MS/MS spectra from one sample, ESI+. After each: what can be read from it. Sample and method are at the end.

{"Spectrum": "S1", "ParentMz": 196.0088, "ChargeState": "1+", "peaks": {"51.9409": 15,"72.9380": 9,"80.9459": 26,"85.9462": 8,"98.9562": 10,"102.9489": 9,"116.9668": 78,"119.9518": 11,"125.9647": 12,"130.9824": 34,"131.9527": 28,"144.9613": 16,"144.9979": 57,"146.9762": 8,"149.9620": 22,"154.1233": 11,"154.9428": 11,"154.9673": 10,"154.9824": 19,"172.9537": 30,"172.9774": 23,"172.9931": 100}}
Reads as inorganic or metal-containing ion. Observed at 0.4 min.

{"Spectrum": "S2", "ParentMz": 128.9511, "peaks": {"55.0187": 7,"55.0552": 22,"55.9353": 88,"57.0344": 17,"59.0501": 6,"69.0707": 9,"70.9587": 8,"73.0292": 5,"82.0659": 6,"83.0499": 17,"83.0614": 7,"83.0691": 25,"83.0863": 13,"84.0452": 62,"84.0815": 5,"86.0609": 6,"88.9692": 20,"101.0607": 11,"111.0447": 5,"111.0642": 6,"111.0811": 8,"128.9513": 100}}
Best ion formula, uncertain: C2H3Cl2O2+. Much of the strong signal is not assigned to this ion. Observed at 0.4 min.

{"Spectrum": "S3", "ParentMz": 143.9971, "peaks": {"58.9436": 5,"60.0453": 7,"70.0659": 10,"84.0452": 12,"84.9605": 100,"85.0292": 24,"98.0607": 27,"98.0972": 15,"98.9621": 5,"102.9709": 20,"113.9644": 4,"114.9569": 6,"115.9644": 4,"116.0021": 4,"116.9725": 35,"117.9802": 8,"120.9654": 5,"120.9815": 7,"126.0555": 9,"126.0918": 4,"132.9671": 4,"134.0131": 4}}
Reads as inorganic or metal-containing ion. This scan alone may not settle the call. Observed at 0.4 min.

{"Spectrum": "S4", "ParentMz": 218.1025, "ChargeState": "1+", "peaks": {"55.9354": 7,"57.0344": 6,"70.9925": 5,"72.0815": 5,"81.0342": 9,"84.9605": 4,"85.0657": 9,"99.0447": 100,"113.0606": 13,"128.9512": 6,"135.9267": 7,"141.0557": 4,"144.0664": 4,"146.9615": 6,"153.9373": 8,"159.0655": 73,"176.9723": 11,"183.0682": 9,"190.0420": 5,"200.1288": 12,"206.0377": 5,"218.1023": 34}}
Best ion formula, uncertain: C9H16NO5+. Another ion of the same compound would help confirm this. Observed at 0.3 min.
Annotated peaks: 218.1023 C9H16NO5+ (precursor); 159.0655 C7H11O4+ (C2H5NO lost); 144.0664 C6H10NO3+ (C3H6O2 lost); 113.0606 C6H9O2+ (C3H7NO3 lost); 99.0447 C5H7O2+ (C4H9NO3 lost); 85.0657 C5H9O+ (C4H7NO4 lost); 81.0342 C5H5O+ (C4H11NO4 lost); 72.0815 C4H10N+ (C5H6O5 lost); 57.0344 C3H5O+ (C6H11NO4 lost)

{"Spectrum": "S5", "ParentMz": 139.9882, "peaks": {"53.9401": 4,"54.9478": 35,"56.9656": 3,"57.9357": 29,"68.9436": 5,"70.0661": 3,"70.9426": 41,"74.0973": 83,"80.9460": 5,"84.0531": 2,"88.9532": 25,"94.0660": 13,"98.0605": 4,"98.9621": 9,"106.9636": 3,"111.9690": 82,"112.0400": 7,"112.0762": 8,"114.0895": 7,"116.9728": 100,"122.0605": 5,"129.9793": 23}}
Reads as inorganic or metal-containing ion. Observed at 0.4 min.

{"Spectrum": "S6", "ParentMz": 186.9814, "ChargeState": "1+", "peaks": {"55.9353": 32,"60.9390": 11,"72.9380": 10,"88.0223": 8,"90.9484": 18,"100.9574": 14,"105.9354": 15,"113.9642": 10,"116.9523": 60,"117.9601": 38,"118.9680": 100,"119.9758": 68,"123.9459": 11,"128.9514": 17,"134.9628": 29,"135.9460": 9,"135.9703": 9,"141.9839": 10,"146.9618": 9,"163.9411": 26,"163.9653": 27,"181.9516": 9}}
Reads as inorganic or metal-containing ion. Observed at 0.4 min.

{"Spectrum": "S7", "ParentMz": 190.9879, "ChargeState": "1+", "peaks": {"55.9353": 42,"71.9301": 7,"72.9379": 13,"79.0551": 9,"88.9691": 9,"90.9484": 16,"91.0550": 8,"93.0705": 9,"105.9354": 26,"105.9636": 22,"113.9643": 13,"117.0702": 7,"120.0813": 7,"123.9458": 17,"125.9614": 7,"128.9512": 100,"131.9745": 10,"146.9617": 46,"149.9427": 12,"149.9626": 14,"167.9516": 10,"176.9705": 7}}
Reads as inorganic or metal-containing ion. Observed at 0.3 min.

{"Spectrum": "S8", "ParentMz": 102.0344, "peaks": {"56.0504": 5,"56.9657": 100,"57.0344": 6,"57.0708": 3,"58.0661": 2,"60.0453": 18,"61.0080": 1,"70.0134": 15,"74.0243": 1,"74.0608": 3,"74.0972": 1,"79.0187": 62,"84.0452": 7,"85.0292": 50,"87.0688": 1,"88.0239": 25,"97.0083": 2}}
No confident match or formula. Observed at 0.4 min.

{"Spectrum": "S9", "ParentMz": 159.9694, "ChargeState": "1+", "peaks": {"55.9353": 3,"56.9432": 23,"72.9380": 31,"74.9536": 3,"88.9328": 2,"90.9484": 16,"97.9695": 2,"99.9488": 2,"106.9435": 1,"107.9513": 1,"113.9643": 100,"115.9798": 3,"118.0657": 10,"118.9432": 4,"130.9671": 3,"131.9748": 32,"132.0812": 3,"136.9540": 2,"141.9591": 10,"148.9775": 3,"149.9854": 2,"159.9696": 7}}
Reads as inorganic or metal-containing ion. Observed at 0.4 min.

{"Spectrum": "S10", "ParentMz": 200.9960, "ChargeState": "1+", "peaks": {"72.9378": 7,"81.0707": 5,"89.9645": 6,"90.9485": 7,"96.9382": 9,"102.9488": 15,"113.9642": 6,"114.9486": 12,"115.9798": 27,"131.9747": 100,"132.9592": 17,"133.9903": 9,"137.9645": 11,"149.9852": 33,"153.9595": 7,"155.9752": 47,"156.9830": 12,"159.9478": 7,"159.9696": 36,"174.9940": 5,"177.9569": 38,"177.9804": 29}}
Reads as inorganic or metal-containing ion. Observed at 0.3 min.

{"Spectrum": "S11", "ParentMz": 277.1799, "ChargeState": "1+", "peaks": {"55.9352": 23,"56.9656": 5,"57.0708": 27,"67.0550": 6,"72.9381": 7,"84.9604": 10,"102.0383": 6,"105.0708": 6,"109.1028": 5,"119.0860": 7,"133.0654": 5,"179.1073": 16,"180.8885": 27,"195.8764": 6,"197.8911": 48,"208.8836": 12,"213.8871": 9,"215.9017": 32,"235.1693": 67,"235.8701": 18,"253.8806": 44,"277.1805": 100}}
Best ion formula, uncertain: C17H25O3+. Observed at 0.3 min.

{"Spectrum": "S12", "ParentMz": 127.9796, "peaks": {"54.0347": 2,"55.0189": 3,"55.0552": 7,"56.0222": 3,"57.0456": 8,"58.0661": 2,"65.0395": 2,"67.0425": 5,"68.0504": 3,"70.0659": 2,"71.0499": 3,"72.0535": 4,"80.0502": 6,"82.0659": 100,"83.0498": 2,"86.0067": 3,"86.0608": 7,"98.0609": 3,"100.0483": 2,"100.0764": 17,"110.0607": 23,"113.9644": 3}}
Unknown. Observed at 0.4 min.

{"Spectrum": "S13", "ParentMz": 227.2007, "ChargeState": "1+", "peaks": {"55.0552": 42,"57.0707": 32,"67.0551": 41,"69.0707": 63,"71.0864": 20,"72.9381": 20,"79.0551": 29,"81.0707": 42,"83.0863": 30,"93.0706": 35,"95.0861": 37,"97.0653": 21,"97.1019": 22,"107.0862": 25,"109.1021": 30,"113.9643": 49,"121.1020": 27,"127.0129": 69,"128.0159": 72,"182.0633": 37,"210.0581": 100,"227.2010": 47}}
Ion formula C14H27O2+; adduct and structure open. Observed at 0.3 min.
Annotated peaks: 227.2010 C14H27O2+ (precursor); 121.1020 C9H13+ (C5H14O2 lost); 109.1021 C8H13+ (C6H14O2 lost); 107.0862 C8H11+ (C6H16O2 lost); 97.1019 C7H13+ (C7H14O2 lost); 97.0653 C6H9O+ (C8H18O lost); 95.0861 C7H11+ (C7H16O2 lost); 93.0706 C7H9+ (C7H18O2 lost); 83.0863 C6H11+ (C8H16O2 lost); 81.0707 C6H9+ (C8H18O2 lost); 79.0551 C6H7+ (C8H20O2 lost); 71.0864 C5H11+ (C9H16O2 lost); 69.0707 C5H9+ (C9H18O2 lost); 67.0551 C5H7+ (C9H20O2 lost); 57.0707 C4H9+ (C10H18O2 lost); 55.0552 C4H7+ (C10H20O2 lost)

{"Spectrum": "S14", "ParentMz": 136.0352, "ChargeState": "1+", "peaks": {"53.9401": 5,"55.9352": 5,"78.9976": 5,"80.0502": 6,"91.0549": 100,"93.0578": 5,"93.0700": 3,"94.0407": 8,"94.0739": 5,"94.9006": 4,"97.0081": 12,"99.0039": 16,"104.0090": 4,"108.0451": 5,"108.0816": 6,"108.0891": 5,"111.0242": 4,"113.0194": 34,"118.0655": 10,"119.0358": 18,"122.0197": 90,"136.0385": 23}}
Low-mass fragments fit 91.0549 C7H7+. Possible markers: 91.0549 (benzyl or tropylium). Observed at 0.3 min.

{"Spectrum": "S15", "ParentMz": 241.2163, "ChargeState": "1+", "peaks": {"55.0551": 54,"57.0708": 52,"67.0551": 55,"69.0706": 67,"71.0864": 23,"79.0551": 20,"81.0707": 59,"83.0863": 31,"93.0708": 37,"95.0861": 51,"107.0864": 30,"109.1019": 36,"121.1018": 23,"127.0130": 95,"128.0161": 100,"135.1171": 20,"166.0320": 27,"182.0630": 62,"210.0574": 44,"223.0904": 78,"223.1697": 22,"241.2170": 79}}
Ion formula C15H29O2+; adduct and structure open. Observed at 0.3 min.

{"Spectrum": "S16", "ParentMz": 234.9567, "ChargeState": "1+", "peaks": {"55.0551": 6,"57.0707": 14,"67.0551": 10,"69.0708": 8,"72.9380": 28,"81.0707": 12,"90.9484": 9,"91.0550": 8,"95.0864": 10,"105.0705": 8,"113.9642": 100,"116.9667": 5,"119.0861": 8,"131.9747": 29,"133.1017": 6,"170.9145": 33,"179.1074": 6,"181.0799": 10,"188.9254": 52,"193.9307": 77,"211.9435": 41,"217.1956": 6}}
Reads as inorganic or metal-containing ion. Observed at 0.3 min.

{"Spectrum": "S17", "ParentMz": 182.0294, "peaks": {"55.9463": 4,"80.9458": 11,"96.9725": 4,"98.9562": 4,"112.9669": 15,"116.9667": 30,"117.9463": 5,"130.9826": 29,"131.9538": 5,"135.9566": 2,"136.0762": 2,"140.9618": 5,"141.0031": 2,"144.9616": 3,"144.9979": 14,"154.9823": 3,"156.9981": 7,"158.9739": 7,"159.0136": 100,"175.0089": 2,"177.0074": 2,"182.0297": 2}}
Reads as inorganic or metal-containing ion. Observed at 0.4 min.

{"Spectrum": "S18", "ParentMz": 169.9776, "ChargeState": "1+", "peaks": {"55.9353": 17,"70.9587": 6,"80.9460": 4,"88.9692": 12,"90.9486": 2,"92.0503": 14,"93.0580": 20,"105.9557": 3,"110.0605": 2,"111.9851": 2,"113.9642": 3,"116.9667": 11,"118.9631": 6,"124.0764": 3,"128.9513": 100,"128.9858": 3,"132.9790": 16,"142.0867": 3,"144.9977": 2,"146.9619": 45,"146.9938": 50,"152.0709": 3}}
Reads as inorganic or metal-containing ion. Observed at 0.4 min.

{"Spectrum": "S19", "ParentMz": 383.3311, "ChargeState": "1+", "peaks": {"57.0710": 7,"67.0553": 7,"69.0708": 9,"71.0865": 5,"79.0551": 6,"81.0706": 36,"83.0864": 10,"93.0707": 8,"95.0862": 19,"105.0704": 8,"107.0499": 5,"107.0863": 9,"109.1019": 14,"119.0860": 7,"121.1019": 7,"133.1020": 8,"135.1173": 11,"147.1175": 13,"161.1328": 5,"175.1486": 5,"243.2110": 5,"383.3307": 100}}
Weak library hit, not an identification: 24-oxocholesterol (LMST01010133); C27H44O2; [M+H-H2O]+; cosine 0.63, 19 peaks. Tentative formulas, best first: C27H43O+ 0.89. Under C27H43O+: main product ions: 175.1486 C13H19+, 161.1328 C12H17+, 147.1175 C11H15+, 135.1173 C10H15+, 133.1020 C10H13+, 121.1019 C9H13+, 119.0860 C9H11+, 109.1019 C8H13+, 107.0863 C8H11+, 107.0499 C7H7O+, 105.0704 C8H9+, 95.0862 C7H11+, 93.0707 C7H9+, 83.0864 C6H11+, 81.0706 C6H9+, 79.0551 C6H7+, 71.0865 C5H11+, 69.0708 C5H9+, 67.0553 C5H7+, 57.0710 C4H9+. Observed at 0.4 min.

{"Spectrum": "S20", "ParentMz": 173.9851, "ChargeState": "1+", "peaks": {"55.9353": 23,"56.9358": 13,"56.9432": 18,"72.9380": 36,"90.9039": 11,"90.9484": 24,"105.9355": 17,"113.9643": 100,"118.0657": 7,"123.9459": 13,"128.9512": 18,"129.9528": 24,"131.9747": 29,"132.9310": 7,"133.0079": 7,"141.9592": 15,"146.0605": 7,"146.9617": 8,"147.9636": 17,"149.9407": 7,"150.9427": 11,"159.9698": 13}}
Reads as inorganic or metal-containing ion. Observed at 0.4 min.

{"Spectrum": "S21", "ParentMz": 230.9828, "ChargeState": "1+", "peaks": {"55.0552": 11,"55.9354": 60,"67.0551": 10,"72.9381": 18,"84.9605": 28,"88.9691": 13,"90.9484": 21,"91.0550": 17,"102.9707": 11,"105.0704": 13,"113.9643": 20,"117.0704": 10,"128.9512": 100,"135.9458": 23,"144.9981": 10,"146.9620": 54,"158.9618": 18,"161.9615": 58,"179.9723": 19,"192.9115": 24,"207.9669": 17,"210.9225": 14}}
Reads as inorganic or metal-containing ion. Observed at 0.3 min.

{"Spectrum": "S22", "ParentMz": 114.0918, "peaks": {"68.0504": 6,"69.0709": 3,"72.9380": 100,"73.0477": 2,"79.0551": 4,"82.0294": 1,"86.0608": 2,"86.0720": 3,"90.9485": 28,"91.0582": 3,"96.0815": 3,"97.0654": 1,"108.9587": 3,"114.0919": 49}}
Best ion formula, uncertain: C6H12NO+. Much of the strong signal is not assigned to this ion. Observed at 0.4 min.

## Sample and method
Mass spectrometer: Q Exactive Plus
Run details: method: C8 reverse phase, positive polarity, ddMS2, Q Exactive Plus; run type: blank
Title: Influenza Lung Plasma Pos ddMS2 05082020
